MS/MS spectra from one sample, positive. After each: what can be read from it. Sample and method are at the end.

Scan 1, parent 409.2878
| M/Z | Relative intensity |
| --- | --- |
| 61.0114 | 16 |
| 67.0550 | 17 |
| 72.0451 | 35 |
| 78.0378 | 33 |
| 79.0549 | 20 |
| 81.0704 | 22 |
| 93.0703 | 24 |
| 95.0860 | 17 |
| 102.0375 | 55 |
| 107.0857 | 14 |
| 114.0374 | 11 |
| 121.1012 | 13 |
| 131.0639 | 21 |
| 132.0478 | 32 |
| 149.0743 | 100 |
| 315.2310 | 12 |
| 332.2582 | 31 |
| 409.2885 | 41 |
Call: Fragments with one fitting formula: 95.0860 C7H11+, 93.0703 C7H9+, 81.0704 C6H9+, 79.0549 C6H7+, 72.0451 C3H6NO+. Formula: undetermined. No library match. Energy setting: 27.5.

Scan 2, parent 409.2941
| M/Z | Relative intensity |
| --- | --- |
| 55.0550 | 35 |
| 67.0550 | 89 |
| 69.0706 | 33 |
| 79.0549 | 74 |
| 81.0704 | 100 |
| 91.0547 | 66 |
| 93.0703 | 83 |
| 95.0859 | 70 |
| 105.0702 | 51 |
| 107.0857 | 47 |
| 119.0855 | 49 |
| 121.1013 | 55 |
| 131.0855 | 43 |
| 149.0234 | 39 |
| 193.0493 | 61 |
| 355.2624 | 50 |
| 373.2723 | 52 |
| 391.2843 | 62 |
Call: Mass differences fit H2O to 391.2843, 3 H2O to 355.2624. Fragments with one fitting formula: 95.0859 C7H11+, 93.0703 C7H9+, 91.0547 C7H7+, 81.0704 C6H9+, 79.0549 C6H7+. Formula: undetermined. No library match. Energy setting: 27.5.

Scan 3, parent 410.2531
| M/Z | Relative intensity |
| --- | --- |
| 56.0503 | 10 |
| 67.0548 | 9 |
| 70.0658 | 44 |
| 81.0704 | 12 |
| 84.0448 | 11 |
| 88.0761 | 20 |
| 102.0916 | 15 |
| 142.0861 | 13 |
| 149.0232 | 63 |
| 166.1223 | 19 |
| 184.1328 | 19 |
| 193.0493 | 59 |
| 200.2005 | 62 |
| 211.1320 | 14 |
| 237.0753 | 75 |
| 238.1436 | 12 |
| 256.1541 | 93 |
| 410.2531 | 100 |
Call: Likely formula C22H35NO6 ([M+H]+, ion C22H36NO6+). Energy setting: 27.5.
Possible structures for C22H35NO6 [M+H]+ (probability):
- CCCCCCCCN(CCO)CCOC(=O)c1ccc(C(=O)OCCO)cc1 (in silico) 24%
- not listed 76%

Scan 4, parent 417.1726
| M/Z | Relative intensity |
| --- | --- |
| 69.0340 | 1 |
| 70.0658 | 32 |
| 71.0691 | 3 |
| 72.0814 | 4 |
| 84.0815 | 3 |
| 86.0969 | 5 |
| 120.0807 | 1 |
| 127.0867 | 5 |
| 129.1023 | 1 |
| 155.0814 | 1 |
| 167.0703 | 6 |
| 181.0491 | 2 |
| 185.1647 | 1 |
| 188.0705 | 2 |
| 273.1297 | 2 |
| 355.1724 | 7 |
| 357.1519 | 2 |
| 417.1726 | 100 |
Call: Fragments with one fitting formula: 127.0867 C6H11N2O+, 86.0969 C5H12N+, 84.0815 C5H10N+, 72.0814 C4H10N+. Formula: undetermined. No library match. Energy setting: 27.5.

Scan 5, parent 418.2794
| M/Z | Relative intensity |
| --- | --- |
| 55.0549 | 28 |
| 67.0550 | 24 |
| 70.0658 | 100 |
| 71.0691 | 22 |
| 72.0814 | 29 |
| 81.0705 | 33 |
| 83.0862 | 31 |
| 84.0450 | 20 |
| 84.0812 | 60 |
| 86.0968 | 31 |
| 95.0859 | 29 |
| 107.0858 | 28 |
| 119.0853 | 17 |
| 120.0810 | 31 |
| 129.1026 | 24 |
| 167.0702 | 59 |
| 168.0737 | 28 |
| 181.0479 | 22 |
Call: Ion formula probably C21H40NO7+. Energy setting: 27.5.

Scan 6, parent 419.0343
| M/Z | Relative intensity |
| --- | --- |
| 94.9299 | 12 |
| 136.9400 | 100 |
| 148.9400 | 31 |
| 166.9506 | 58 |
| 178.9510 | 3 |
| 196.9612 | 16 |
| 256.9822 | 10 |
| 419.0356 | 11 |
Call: Likely inorganic or metal-containing ion. Energy setting: 27.5.

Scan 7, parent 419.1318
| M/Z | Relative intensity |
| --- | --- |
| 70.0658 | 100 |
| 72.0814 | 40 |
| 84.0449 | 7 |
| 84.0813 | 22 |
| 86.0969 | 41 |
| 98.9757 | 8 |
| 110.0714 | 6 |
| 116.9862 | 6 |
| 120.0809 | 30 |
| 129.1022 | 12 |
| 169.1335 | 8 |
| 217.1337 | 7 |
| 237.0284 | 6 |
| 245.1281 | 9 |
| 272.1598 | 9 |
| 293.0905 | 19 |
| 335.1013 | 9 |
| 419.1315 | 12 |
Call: Fragments with one fitting formula: 129.1022 C6H13N2O+, 120.0809 C8H10N+, 86.0969 C5H12N+, 84.0813 C5H10N+, 72.0814 C4H10N+. Formula: undetermined. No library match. Energy setting: 27.5.

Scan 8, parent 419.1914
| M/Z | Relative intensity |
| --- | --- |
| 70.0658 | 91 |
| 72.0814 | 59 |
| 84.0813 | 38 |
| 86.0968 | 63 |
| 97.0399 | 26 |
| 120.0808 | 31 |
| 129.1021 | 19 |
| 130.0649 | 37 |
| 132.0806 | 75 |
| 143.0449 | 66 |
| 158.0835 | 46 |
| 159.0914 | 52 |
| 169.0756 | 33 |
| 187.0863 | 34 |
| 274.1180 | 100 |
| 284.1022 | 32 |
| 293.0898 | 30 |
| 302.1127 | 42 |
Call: Tentatively CC(C)C(NC(=O)C(Cc1c[nH]c2ccccc12)NC(=O)C(N)CC(=O)O)C(=O)O or a related isomer (C20H26N4O6, [M+H]+). Likely class: Polypeptides. Energy setting: 27.5.
Possible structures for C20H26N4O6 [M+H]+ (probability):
- CC(C)C(NC(=O)C(Cc1c[nH]c2ccccc12)NC(=O)C(N)CC(=O)O)C(=O)O 57%
- not listed 43%

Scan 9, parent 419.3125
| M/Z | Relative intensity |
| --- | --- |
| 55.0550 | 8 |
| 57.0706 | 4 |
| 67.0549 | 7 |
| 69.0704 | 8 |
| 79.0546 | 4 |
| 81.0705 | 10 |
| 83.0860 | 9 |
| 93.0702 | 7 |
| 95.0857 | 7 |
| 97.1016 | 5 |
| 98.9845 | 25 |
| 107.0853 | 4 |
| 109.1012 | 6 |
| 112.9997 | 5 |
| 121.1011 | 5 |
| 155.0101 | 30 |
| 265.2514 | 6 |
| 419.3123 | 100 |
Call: Ion formula probably C24H44NaO4+. Energy setting: 27.5.

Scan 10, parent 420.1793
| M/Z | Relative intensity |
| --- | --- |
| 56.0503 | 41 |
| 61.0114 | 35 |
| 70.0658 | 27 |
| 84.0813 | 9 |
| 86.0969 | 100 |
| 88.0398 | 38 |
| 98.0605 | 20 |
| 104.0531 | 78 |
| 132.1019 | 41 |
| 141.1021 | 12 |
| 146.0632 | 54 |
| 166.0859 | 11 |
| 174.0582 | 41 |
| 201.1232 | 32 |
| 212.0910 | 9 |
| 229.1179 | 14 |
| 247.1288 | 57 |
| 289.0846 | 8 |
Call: Likely formula C17H29N3O7S ([M+H]+, ion C17H30N3O7S+). Likely class: Carboxylic acids and derivatives. Energy setting: 27.5.
Possible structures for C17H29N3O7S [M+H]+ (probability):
- CCC(C)C(NC(=O)C(CC(=O)O)NC(=O)C(CCSC)NC(C)=O)C(=O)O (in silico) 5%
- CSCCC(NC(C)=O)C(=O)NC(CC(=O)O)C(=O)NC(CC(C)C)C(=O)O (in silico) 5%
- not listed 90%

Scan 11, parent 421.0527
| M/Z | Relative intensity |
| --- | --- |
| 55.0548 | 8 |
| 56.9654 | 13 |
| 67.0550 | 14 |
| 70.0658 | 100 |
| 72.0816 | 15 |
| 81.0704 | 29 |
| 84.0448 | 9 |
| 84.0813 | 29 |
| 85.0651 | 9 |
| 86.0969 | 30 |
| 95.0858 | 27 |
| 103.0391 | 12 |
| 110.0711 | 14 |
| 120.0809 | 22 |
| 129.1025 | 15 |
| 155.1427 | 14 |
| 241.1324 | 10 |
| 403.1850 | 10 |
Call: Fragments with one fitting formula: 95.0858 C7H11+, 86.0969 C5H12N+, 84.0813 C5H10N+, 81.0704 C6H9+, 70.0658 C4H8N+. Formula: undetermined. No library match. Energy setting: 27.5.

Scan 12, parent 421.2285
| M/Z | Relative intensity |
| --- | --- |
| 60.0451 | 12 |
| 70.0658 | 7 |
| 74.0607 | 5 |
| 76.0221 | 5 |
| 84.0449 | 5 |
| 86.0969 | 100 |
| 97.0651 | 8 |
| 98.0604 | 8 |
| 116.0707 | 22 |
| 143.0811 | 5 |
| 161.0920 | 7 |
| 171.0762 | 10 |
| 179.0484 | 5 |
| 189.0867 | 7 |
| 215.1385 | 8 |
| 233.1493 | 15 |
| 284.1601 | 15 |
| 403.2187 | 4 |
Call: Fragments with one fitting formula: 171.0762 C7H11N2O3+, 116.0707 C5H10NO2+, 98.0604 C5H8NO+, 97.0651 C6H9O+, 86.0969 C5H12N+. Ranked ion formulas (unconfirmed): C17H33N4O8+, score 0.54. If right, neutral C17H32N4O8, [M+H]+. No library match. Energy setting: 27.5.

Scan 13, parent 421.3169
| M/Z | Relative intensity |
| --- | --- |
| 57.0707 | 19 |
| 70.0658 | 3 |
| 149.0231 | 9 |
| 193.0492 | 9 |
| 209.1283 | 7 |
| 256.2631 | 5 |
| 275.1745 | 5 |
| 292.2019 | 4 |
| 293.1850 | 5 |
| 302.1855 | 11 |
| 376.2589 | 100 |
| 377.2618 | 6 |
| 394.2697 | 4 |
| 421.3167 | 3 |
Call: Ion formula probably C23H41N4O3+. Energy setting: 27.5.

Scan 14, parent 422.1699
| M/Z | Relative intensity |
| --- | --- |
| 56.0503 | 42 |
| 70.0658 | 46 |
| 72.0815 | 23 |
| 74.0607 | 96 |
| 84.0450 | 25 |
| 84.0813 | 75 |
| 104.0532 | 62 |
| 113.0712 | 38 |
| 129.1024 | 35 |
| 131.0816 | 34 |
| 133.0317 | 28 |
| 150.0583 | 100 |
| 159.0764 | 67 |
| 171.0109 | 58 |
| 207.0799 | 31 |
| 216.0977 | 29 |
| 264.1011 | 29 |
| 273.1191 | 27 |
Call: Likely formula C15H27N5O7S ([M+H]+, ion C15H28N5O7S+). Energy setting: 27.5.
Possible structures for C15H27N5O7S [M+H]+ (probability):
- CSCCC(NC(=O)CNC(=O)CNC(=O)CNC(=O)C(N)C(C)O)C(=O)O 35%
- not listed 65%

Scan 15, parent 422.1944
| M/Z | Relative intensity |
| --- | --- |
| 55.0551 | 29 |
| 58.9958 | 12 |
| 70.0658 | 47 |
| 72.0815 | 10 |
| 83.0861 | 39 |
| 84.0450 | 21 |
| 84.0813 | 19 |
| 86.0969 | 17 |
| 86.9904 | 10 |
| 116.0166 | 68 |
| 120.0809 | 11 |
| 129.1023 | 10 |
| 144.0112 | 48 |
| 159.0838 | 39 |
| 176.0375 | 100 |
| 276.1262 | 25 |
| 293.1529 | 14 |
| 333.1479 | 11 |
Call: Mass differences fit C5H7NO3 to 293.1529. Fragments with one fitting formula: 120.0809 C8H10N+, 86.0969 C5H12N+, 84.0813 C5H10N+, 84.0450 C4H6NO+, 83.0861 C6H11+. Ranked ion formulas (unconfirmed): C17H32N3O7S+, score 0.19. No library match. Energy setting: 27.5.

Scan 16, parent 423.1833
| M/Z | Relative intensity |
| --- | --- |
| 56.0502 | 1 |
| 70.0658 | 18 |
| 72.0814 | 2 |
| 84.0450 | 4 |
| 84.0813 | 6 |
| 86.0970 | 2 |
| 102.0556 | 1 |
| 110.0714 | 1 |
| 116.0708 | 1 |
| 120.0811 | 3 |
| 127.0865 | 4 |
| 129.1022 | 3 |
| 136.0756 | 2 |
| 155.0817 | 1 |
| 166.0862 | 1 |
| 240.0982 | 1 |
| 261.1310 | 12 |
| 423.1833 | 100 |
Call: Mass differences fit C6H10O5 to 261.1310. Fragments with one fitting formula: 129.1022 C6H13N2O+, 127.0865 C6H11N2O+, 120.0811 C8H10N+, 84.0813 C5H10N+, 84.0450 C4H6NO+. Formula: undetermined. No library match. Energy setting: 27.5.

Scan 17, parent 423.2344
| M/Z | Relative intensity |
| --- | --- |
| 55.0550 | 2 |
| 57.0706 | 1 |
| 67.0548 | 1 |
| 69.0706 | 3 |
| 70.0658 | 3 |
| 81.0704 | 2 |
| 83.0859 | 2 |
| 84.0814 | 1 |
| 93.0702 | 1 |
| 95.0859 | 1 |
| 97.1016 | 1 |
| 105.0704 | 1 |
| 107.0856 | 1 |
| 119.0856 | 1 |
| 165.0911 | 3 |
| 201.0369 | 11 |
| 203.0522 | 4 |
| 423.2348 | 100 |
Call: Fragments with one fitting formula: 119.0856 C9H11+, 105.0704 C8H9+, 83.0859 C6H11+, 81.0704 C6H9+, 67.0548 C5H7+. Formula: undetermined. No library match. Energy setting: 27.5.

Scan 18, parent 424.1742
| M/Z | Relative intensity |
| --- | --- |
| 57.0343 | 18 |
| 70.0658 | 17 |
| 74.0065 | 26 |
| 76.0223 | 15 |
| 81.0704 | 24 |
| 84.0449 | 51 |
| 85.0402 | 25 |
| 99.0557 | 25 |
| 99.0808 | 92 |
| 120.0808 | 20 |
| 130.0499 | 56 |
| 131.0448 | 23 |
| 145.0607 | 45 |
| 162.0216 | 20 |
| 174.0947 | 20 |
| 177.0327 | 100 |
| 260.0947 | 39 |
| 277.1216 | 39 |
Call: Fragments with one fitting formula: 145.0607 C5H9N2O3+, 130.0499 C5H8NO3+, 99.0808 C6H11O+, 99.0557 C4H7N2O+, 84.0449 C4H6NO+. Ranked ion formulas (unconfirmed): C16H30N3O8S+, score 0.22. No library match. Energy setting: 27.5.

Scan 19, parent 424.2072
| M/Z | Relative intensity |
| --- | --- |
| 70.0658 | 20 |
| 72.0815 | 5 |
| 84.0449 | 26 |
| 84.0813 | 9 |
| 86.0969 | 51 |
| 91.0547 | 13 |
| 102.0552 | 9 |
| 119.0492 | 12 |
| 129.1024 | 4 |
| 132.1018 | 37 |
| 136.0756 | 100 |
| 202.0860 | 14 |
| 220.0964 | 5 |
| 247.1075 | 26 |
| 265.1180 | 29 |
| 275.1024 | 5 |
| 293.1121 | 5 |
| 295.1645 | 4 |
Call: Tentatively Glu-Leu-Tyr, CC(C)CC(NC(=O)C(N)CCC(=O)O)C(=O)NC(Cc1ccc(O)cc1)C(=O)O or a related isomer (C20H29N3O7, [M+H]+). Likely class: Polypeptides. Energy setting: 27.5.

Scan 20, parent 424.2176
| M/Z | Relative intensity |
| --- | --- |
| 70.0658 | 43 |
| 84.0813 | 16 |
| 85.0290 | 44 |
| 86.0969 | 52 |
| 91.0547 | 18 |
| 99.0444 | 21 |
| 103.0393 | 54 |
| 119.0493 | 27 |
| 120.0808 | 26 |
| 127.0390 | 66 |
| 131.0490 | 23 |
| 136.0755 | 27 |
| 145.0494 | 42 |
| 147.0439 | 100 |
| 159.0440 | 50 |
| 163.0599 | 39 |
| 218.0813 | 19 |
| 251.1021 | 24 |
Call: Fragments with one fitting formula: 136.0755 C8H10NO+, 127.0390 C6H7O3+, 103.0393 C4H7O3+, 86.0969 C5H12N+, 85.0290 C4H5O2+. Formula: undetermined. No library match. Energy setting: 27.5.

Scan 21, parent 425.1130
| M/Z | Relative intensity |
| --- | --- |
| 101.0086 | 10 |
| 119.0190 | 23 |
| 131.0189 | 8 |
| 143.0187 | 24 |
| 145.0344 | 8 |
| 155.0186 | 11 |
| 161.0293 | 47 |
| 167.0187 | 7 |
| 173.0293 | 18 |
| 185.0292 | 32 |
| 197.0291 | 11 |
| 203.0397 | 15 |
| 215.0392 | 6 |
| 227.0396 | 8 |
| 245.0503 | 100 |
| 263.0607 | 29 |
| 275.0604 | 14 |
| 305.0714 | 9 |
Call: Mass differences fit C6H10O5 to 263.0607, C6H12O6 to 245.0503, C12H20O10 to 101.0086. Formula: undetermined. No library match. Energy setting: 27.5.

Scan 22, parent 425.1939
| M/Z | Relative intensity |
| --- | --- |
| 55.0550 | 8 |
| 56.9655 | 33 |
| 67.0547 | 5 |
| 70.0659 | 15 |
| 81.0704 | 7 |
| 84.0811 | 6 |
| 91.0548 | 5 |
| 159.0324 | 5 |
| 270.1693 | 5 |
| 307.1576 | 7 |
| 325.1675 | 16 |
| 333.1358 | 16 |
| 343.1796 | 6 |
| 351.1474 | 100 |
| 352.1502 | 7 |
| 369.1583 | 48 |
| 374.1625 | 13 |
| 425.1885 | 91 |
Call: Fragments with one fitting formula: 84.0811 C5H10N+, 81.0704 C6H9+, 67.0547 C5H7+. Formula: undetermined. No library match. Energy setting: 27.5.

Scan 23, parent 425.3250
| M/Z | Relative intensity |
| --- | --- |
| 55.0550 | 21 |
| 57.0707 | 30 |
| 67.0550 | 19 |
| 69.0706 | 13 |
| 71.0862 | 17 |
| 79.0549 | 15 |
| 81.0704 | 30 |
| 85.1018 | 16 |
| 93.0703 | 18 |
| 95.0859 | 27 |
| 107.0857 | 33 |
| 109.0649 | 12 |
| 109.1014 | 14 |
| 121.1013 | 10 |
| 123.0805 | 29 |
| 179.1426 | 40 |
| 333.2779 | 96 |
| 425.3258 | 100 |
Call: Likely formula C25H44O5 ([M+H]+, ion C25H45O5+). Likely class: Fatty Acyls. Energy setting: 27.5.
Possible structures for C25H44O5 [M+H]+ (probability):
- CCCCCc1oc(CCCCCCCCCCC(=O)OCC(O)CO)c(C)c1C (in silico) 8%
- CCCCCc1oc(CCCCCCCCCCC(=O)OC(CO)CO)c(C)c1C (in silico) 3%
- not listed 89%

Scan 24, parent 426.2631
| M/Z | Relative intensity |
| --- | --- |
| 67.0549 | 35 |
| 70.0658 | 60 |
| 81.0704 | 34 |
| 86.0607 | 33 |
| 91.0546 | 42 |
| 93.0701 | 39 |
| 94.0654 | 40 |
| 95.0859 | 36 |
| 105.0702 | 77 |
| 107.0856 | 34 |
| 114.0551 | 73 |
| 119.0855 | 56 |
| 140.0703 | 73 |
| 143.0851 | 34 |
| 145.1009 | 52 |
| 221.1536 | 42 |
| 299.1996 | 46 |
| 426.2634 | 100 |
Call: Ion formula probably C26H36NO4+. Energy setting: 27.5.

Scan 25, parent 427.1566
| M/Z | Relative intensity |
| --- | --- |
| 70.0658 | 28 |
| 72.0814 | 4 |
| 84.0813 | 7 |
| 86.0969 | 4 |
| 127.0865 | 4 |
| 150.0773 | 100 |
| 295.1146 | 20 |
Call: Mass differences fit C5H8O4 to 295.1146. [M+H]+ of C16H22N6O8; best candidate, uncertain: CC(O)C(NC(=O)N(C)c1ncnc2c1ncn2C1OC(CO)C(O)C1O)C(=O)O. Likely class: Purine nucleosides. Energy setting: 27.5.
Possible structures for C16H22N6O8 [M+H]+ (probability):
- CC(O)C(NC(=O)N(C)c1ncnc2c1ncn2C1OC(CO)C(O)C1O)C(=O)O 66%
- CN(C(=O)NC1OCC(O)C1O)c1ncnc2c1ncn2C1OC(CO)C(O)C1O 4%
- CC(O)C(NC(=O)N(C)c1ncnc2c1ncn2C1(CO)OCC(O)C1O)C(=O)O 3%
- not listed 27%

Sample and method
Source given for the study: Polygonatum cyrtonema
MS platform: Q Exactive
Study: Reference metabolome of Polygonatum cyrtonema, several tissues, redundant spectra removed
